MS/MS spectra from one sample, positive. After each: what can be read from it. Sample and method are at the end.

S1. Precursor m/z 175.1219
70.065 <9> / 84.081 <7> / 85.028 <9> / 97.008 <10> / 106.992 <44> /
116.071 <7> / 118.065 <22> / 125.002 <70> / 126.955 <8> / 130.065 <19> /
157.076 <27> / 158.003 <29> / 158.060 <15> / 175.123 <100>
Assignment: Precursor loses C2H7N to 130.065. By mass alone: 130.065 C9H8N+, 118.065 C8H8N+, 116.071 C5H10NO2+, 84.081 C5H10N+, 70.065 C4H8N+. Commonly read as 130.065 (indole methylene), though other structures fit. It comes off at 0.9 min.

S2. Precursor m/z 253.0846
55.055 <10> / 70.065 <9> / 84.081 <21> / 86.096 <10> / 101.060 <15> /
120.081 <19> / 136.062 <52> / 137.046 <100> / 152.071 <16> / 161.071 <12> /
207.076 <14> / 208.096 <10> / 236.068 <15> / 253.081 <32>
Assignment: By mass alone: 86.096 C5H12N+, 84.081 C5H10N+, 70.065 C4H8N+, 55.055 C4H7+. Commonly read as 84.081 (lysine or pipecolate immonium), though other structures fit. It comes off at 0.5 min.

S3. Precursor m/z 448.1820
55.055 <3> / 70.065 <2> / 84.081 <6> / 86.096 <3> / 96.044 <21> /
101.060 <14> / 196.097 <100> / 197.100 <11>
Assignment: By mass alone: 84.081 C5H10N+. It comes off at 0.4 min.

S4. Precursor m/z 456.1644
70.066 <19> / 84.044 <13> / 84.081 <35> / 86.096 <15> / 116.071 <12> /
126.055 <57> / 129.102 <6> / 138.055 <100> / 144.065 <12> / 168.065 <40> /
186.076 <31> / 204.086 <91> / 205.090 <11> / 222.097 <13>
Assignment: Candidate ion formulas, none certain: C24H26NO8+ 0.65. Assuming C24H26NO8+: peaks explained: 222.097 C8H16NO6+, 204.086 C8H14NO5+, 186.076 C8H12NO4+, 168.065 C8H10NO3+. It comes off at 0.8 min.

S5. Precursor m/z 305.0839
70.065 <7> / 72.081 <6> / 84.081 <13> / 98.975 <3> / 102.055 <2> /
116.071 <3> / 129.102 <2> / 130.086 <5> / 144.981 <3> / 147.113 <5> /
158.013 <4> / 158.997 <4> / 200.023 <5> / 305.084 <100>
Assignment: By mass alone: 116.071 C5H10NO2+, 102.055 C4H8NO2+, 84.081 C5H10N+, 72.081 C4H10N+, 70.065 C4H8N+. Commonly read as 84.081 (lysine or pipecolate immonium), 70.065 (proline immonium), though other structures fit. It comes off at 0.3 min.

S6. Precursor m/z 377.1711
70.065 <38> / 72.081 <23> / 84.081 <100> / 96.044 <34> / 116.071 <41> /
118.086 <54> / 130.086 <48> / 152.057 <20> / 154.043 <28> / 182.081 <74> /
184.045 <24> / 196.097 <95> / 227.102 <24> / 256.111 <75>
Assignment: By mass alone: 118.086 C5H12NO2+, 116.071 C5H10NO2+, 84.081 C5H10N+, 72.081 C4H10N+, 70.065 C4H8N+. Commonly read as 84.081 (lysine or pipecolate immonium), 70.065 (proline immonium), though other structures fit. It comes off at 0.3 min.

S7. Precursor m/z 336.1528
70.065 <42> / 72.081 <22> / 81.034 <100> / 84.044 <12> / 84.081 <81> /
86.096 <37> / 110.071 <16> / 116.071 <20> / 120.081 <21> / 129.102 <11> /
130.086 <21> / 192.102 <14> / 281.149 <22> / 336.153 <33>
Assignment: Tentative composition C16H22N3O5+. It comes off at 0.5 min.
Peak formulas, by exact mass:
336.153 C16H22N3O5+ (precursor)
281.149 C14H21N2O4+ loss of C2HNO
192.102 C11H14NO2+
129.102 C6H13N2O+
116.071 C5H10NO2+
110.071 C5H8N3+
86.096 C5H12N+
84.081 C5H10N+
84.044 C4H6NO+
81.034 C5H5O+
72.081 C4H10N+
70.065 C4H8N+

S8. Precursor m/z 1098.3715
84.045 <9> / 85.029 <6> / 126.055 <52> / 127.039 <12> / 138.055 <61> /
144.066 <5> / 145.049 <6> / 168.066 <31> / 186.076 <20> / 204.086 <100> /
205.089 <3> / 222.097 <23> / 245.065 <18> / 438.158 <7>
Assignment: By mass alone: 85.029 C4H5O2+, 84.045 C4H6NO+. It comes off at 0.8 min.

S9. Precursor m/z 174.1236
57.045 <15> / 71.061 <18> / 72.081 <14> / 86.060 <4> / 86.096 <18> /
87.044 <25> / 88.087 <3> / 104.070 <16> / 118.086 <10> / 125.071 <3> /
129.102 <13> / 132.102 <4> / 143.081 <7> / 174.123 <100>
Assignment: Likely formula C7H15N3O2 ([M+H]+, ion C7H16N3O2+). Likely class: Carboxylic acids and derivatives. It comes off at 0.4 min.
Candidates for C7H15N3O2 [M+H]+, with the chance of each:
CN=C(N)NC(C(=O)O)C(C)C (in silico): 0.05
CN=C(NC)NCCCC(=O)O (in silico): 0.04
NIO, CC(=N)NCCCC(N)C(=O)O: 0.04
not listed: 0.87
Peak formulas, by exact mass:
174.123 C7H16N3O2+ (precursor)
143.081 C6H11N2O2+ loss of CH5N
132.102 C6H14NO2+ loss of CH2N2
129.102 C6H13N2O+ loss of CH3NO
125.071 C6H9N2O+ loss of CH7NO
118.086 C5H12NO2+ loss of C2H4N2
104.070 C4H10NO2+ loss of C3H6N2
88.087 C3H10N3+ loss of C4H6O2
87.044 C4H7O2+ loss of C3H9N3
86.096 C5H12N+ loss of C2H4N2O2
86.060 C4H8NO+ loss of C3H8N2O
72.081 C4H10N+
71.061 C3H7N2+
57.045 C2H5N2+

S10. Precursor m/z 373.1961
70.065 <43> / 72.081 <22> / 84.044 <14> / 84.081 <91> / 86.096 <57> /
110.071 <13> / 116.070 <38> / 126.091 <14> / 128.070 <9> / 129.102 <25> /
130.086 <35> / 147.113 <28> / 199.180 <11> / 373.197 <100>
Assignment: Candidate ion formulas, none certain: C17H29N2O7+ 0.79. The first would be C17H28N2O7 as [M+H]+. Assuming C17H29N2O7+: fragment formulas: 199.180 C11H23N2O+, 147.113 C6H15N2O2+, 129.102 C6H13N2O+, 128.070 C6H10NO2+, 126.091 C7H12NO+, 116.070 C5H10NO2+, 86.096 C5H12N+, 84.081 C5H10N+, 84.044 C4H6NO+, 72.081 C4H10N+, 70.065 C4H8N+. It comes off at 0.5 min.

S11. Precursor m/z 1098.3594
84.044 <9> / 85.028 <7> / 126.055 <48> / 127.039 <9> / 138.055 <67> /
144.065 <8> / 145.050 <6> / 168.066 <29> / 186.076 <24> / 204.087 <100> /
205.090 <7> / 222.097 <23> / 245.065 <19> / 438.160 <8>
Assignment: By mass alone: 144.065 C6H10NO3+, 85.028 C4H5O2+, 84.044 C4H6NO+. It comes off at 0.6 min.

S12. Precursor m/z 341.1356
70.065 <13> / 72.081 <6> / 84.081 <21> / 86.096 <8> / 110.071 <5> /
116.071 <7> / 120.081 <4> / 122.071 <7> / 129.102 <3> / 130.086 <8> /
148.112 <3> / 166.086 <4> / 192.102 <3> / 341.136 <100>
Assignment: By mass alone: 148.112 C10H14N+, 116.071 C5H10NO2+, 86.096 C5H12N+, 84.081 C5H10N+, 72.081 C4H10N+, 70.065 C4H8N+. Commonly read as 86.096 (leucine or isoleucine immonium), 84.081 (lysine or pipecolate immonium), 70.065 (proline immonium), though other structures fit. It comes off at 1.0 min.

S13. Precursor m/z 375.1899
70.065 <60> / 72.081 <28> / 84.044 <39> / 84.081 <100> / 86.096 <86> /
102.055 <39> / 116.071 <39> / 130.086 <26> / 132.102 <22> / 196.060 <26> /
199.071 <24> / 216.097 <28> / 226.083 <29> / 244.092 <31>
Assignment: Likely formula C15H26N4O7 ([M+H]+, ion C15H27N4O7+). It comes off at 0.9 min.
Peak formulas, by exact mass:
244.092 C9H14N3O5+
226.083 C9H12N3O4+
216.097 C8H14N3O4+
199.071 C8H11N2O4+
196.060 C9H10NO4+
132.102 C6H14NO2+
116.071 C5H10NO2+
102.055 C4H8NO2+
86.096 C5H12N+
84.081 C5H10N+
84.044 C4H6NO+
72.081 C4H10N+
70.065 C4H8N+

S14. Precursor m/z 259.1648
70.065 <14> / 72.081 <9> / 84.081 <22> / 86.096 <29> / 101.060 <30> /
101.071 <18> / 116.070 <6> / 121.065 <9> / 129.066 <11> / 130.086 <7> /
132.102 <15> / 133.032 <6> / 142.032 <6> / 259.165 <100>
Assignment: Likely formula C12H22N2O4 ([M+H]+, ion C12H23N2O4+). It comes off at 0.8 min.
Peak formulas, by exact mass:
259.165 C12H23N2O4+ (precursor)
132.102 C6H14NO2+
129.066 C5H9N2O2+
121.065 C8H9O+
116.070 C5H10NO2+
101.071 C4H9N2O+
101.060 C5H9O2+
86.096 C5H12N+
84.081 C5H10N+
72.081 C4H10N+
70.065 C4H8N+

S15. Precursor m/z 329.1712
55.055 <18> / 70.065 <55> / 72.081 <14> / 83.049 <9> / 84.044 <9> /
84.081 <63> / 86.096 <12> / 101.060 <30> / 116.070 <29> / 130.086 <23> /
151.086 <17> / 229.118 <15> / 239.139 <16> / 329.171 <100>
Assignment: By mass alone: 116.070 C5H10NO2+, 86.096 C5H12N+, 84.081 C5H10N+, 84.044 C4H6NO+, 72.081 C4H10N+, 70.065 C4H8N+, 55.055 C4H7+. Commonly read as 86.096 (leucine or isoleucine immonium), 84.081 (lysine or pipecolate immonium), 70.065 (proline immonium), though other structures fit. It comes off at 0.4 min.

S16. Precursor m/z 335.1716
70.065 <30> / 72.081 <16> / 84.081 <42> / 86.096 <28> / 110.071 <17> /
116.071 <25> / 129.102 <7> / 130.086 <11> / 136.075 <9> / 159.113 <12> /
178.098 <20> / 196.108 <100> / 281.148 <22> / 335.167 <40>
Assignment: By mass alone: 116.071 C5H10NO2+, 86.096 C5H12N+, 84.081 C5H10N+, 72.081 C4H10N+, 70.065 C4H8N+. Commonly read as 86.096 (leucine or isoleucine immonium), 84.081 (lysine or pipecolate immonium), 70.065 (proline immonium), though other structures fit. Candidate ion formulas, none certain: C16H23N4O4+ 0.17. It comes off at 0.9 min.

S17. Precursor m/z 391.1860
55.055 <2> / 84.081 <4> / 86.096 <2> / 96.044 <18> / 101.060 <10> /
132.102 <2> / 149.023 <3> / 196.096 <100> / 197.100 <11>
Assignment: Tentative composition C20H27N2O6+. It comes off at 0.4 min.
Peak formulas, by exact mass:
196.096 C10H14NO3+
101.060 C5H9O2+
96.044 C5H6NO+

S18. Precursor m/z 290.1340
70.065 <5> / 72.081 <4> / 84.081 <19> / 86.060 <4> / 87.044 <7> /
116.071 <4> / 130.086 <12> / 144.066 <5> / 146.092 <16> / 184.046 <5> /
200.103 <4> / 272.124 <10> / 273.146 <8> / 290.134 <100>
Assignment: Tentative composition C11H20N3O6+. A better scan would help confirm this. It comes off at 0.3 min.
Peak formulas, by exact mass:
290.134 C11H20N3O6+ (precursor)
272.124 C11H18N3O5+ loss of H2O
200.103 C8H14N3O3+ loss of C3H6O3
146.092 C5H12N3O2+
144.066 C6H10NO3+
116.071 C5H10NO2+
87.044 C4H7O2+
86.060 C4H8NO+
84.081 C5H10N+
72.081 C4H10N+
70.065 C4H8N+

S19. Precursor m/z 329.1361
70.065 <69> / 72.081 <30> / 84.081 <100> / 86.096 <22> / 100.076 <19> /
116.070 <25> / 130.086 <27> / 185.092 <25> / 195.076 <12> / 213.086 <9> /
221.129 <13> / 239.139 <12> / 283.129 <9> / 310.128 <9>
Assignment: By mass alone: 116.070 C5H10NO2+, 86.096 C5H12N+, 84.081 C5H10N+, 72.081 C4H10N+, 70.065 C4H8N+. Commonly read as 86.096 (leucine or isoleucine immonium), 84.081 (lysine or pipecolate immonium), 70.065 (proline immonium), though other structures fit. Candidate ion formulas, none certain: C14H21N2O7+ 0.23. It comes off at 0.7 min.

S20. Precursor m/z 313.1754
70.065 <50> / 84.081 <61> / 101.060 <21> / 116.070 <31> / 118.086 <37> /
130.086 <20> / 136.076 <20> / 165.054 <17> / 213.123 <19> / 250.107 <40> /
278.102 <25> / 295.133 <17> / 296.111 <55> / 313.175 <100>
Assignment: By mass alone: 118.086 C5H12NO2+, 116.070 C5H10NO2+, 84.081 C5H10N+, 70.065 C4H8N+. Commonly read as 84.081 (lysine or pipecolate immonium), 70.065 (proline immonium), though other structures fit. It comes off at 0.5 min.

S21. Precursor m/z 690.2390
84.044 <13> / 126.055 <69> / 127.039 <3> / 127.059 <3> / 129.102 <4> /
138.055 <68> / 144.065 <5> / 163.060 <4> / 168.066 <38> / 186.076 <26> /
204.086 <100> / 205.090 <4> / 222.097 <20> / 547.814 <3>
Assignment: Tentative composition C26H44NO20+. It comes off at 0.8 min.
Peak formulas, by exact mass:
222.097 C8H16NO6+
204.086 C8H14NO5+
186.076 C8H12NO4+
168.066 C8H10NO3+
144.065 C6H10NO3+
138.055 C7H8NO2+
126.055 C6H8NO2+
84.044 C4H6NO+

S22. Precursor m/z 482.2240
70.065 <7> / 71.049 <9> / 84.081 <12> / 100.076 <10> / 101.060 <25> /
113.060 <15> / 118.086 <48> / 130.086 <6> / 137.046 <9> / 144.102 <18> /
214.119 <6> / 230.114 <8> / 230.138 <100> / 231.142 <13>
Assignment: By mass alone: 118.086 C5H12NO2+, 84.081 C5H10N+, 70.065 C4H8N+. It comes off at 0.4 min.

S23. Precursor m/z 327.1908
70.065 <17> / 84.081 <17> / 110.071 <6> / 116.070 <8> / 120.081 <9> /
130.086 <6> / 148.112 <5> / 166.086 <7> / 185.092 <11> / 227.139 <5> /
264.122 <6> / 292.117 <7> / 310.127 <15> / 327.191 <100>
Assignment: By mass alone: 148.112 C10H14N+, 116.070 C5H10NO2+, 84.081 C5H10N+, 70.065 C4H8N+. Commonly read as 84.081 (lysine or pipecolate immonium), 70.065 (proline immonium), though other structures fit. It comes off at 0.5 min.

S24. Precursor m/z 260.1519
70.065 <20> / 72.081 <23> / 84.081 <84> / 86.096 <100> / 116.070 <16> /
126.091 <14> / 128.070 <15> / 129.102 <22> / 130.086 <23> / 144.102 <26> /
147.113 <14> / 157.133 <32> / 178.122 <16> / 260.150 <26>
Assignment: By mass alone: 86.096 C5H12N+, 84.081 C5H10N+, 72.081 C4H10N+, 70.065 C4H8N+. Commonly read as 86.096 (leucine or isoleucine immonium), 84.081 (lysine or pipecolate immonium), 70.065 (proline immonium), though other structures fit. It comes off at 0.5 min.

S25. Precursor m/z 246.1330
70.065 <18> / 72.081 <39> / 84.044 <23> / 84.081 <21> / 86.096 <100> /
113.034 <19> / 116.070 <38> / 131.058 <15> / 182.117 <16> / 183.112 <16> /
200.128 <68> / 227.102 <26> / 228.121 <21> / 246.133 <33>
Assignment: Tentative composition C11H20NO5+. It comes off at 0.4 min.
Peak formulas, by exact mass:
246.133 C11H20NO5+ (precursor)
228.121 C11H18NO4+ loss of H2O
200.128 C10H18NO3+ loss of CH2O2
182.117 C10H16NO2+ loss of CH2O2 + H2O
116.070 C5H10NO2+
86.096 C5H12N+
84.081 C5H10N+
84.044 C4H6NO+
72.081 C4H10N+
70.065 C4H8N+

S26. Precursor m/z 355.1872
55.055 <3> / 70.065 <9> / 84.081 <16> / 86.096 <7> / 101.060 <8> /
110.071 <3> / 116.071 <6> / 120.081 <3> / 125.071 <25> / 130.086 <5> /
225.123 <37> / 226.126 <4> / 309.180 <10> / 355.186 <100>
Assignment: Tentative composition C17H27N2O6+. It comes off at 1.0 min.
Candidates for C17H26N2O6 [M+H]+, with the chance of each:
CC(C)(CO)C(O)C(=O)NCCC(=O)NCCc1ccc(O)c(O)c1: 0.07
CC(C)CC1C(=O)N2CCCC2C2(O)OC(C(=O)O)(C(C)C)C(=O)N12: 0.03
not listed: 0.90
Peak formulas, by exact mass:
355.186 C17H27N2O6+ (precursor)
309.180 C16H25N2O4+ loss of CH2O2
225.123 C11H17N2O3+
125.071 C6H9N2O+
116.071 C5H10NO2+
101.060 C5H9O2+
86.096 C5H12N+
84.081 C5H10N+
70.065 C4H8N+
55.055 C4H7+

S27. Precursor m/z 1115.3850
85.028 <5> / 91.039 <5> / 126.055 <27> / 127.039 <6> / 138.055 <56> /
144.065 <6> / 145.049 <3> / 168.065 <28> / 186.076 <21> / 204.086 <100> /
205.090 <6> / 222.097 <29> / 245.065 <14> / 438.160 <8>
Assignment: By mass alone: 144.065 C6H10NO3+, 91.039 C3H7O3+, 85.028 C4H5O2+. It comes off at 0.7 min.

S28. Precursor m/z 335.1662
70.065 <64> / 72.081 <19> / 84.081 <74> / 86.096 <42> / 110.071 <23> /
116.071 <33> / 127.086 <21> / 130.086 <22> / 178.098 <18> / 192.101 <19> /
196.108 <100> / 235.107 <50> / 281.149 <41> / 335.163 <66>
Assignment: By mass alone: 116.071 C5H10NO2+, 86.096 C5H12N+, 84.081 C5H10N+, 72.081 C4H10N+, 70.065 C4H8N+. Commonly read as 86.096 (leucine or isoleucine immonium), 84.081 (lysine or pipecolate immonium), 70.065 (proline immonium), though other structures fit. It comes off at 0.7 min.

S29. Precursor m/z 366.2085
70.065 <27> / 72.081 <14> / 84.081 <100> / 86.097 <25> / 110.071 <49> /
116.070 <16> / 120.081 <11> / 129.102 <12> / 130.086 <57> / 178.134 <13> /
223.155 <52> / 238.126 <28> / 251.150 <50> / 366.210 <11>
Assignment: Tentative composition C14H33NNaO8+. This ion alone may not settle the call. It comes off at 0.6 min.
Peak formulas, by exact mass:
366.210 C14H33NNaO8+ (precursor)
251.150 C11H23O6+
223.155 C10H23O5+
116.070 C5H10NO2+
86.097 C5H12N+
84.081 C5H10N+
72.081 C4H10N+
70.065 C4H8N+

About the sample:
Source: Mus musculus
Instrument: Q Exactive
Strain: C57BL/6N
Material: feces
Method: C18 UHPLC, Q Exactive, positive mode
Study: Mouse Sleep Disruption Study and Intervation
